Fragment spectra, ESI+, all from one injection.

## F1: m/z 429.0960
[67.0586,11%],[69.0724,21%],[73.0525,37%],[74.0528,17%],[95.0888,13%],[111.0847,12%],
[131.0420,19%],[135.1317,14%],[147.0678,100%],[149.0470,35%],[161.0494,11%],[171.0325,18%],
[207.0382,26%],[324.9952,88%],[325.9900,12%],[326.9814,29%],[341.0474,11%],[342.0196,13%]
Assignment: Unknown. RT = 900 s

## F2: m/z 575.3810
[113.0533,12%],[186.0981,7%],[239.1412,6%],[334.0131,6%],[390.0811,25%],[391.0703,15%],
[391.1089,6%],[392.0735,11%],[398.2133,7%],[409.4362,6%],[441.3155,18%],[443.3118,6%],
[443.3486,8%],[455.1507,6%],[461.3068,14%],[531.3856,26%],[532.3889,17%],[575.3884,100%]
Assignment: No annotation. RT = 533 s

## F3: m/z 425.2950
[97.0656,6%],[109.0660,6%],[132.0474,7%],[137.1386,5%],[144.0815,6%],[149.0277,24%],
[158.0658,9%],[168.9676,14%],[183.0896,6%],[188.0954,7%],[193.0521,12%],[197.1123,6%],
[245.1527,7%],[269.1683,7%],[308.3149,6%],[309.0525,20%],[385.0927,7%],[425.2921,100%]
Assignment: Small ions: 144.0815 C10H10N+, 109.0660 C7H9O+, 97.0656 C6H9O+. RT = 205 s

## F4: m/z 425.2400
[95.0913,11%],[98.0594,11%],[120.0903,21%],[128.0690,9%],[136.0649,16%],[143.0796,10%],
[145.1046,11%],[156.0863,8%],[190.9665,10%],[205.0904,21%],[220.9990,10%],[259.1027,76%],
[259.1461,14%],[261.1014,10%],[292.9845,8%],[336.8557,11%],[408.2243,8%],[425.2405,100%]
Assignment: Not annotated. RT = 196 s

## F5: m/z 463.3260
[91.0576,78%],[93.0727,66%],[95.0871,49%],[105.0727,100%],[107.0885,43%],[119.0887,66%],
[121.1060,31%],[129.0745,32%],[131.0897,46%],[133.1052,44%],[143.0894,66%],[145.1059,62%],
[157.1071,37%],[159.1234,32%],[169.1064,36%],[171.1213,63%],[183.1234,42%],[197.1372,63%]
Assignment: No annotation. RT = 420 s

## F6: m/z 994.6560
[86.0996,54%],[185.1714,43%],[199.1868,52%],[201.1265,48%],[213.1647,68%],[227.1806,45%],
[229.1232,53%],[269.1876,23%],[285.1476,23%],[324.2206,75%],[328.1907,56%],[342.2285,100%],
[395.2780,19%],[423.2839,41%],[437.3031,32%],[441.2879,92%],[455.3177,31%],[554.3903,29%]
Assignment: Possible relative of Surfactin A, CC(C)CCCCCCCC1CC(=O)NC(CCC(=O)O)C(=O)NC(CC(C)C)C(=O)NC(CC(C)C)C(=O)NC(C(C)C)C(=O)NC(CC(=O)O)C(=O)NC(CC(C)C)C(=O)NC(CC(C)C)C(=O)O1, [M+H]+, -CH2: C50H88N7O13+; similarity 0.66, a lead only. RT = 595 s

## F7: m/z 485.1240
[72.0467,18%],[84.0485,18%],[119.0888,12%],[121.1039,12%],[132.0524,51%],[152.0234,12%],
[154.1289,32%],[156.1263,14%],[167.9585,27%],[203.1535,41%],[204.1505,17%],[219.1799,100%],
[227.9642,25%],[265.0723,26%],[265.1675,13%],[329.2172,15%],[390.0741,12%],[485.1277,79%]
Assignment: Unassigned. RT = 521 s

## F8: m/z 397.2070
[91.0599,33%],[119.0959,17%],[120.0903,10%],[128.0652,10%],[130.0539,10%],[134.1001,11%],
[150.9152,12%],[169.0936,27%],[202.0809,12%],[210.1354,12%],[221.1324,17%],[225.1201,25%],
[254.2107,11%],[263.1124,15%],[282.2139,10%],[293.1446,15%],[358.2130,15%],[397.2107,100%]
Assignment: Not annotated. RT = 206 s

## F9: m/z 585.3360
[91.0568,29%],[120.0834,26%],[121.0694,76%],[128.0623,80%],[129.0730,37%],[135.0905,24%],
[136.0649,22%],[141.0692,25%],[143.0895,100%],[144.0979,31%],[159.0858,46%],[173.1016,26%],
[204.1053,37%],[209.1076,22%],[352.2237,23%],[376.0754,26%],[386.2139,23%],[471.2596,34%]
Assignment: Unassigned. RT = 283 s

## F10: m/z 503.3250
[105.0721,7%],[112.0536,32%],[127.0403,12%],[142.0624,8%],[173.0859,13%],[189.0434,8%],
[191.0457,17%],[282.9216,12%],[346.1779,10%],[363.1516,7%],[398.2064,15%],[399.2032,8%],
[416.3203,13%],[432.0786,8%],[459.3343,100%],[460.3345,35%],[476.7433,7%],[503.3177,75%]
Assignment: Precursor loses CO2 to 459.3343. Small ions: 127.0403 C6H7O3+. RT = 372 s

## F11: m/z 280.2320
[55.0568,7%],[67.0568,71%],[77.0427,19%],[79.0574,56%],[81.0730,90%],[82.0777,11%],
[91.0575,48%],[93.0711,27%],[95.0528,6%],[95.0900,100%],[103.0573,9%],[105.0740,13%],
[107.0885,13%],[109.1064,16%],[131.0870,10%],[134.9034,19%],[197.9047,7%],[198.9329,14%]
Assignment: No confident match or formula. RT = 315 s

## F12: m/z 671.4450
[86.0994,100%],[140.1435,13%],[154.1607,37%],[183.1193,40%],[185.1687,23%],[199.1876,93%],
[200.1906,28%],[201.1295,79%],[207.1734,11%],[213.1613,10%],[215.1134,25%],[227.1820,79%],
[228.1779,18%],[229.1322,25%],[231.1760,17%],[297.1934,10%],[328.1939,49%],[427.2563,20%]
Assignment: Small ions: 154.1607 C10H20N+. RT = 639 s

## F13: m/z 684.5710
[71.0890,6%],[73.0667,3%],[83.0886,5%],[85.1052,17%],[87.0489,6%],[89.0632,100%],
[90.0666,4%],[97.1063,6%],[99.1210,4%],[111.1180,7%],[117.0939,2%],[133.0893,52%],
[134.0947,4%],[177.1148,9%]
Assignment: Ion formula probably C36H78NO10+. This scan alone may not settle the call. Some main peaks are unassigned, so the spectrum may be mixed. RT = 809 s

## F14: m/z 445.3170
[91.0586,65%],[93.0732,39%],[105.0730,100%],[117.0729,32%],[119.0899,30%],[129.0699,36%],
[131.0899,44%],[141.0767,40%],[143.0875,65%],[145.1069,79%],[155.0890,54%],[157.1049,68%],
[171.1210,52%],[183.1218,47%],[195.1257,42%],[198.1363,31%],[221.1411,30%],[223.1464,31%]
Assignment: No confident match or formula. RT = 376 s

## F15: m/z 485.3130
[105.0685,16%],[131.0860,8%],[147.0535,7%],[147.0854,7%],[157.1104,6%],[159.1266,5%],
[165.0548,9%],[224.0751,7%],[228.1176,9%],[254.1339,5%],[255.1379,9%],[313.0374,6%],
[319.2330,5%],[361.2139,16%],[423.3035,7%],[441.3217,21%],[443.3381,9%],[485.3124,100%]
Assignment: Precursor loses CO2 to 441.3217. Small ions: 131.0860 C10H11+. RT = 688 s

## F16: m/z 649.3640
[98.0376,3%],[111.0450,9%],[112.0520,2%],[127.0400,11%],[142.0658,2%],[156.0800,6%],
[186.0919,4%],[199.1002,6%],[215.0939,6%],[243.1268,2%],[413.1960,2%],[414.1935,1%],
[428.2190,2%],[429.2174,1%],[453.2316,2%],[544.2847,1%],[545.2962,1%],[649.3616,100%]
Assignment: Small ions: 142.0658 C10H8N+, 127.0400 C6H7O3+, 111.0450 C6H7O2+. RT = 493 s

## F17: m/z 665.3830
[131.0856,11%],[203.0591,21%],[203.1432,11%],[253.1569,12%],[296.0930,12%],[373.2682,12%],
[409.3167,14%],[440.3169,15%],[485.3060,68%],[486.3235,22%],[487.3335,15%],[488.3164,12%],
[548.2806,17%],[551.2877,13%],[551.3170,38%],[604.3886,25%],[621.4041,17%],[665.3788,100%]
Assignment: Unassigned. RT = 268 s

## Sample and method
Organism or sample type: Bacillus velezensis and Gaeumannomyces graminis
Acquired on: Xevo G2 Q-Tof
Preparation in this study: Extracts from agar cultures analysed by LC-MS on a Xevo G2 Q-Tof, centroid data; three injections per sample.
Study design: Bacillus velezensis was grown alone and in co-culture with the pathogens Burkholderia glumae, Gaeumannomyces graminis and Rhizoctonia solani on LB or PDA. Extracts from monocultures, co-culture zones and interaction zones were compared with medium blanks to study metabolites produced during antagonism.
Treatment: co-culture with G. graminis
Setting: interaction zone
Dataset: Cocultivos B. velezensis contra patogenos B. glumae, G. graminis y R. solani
Tags: coculture
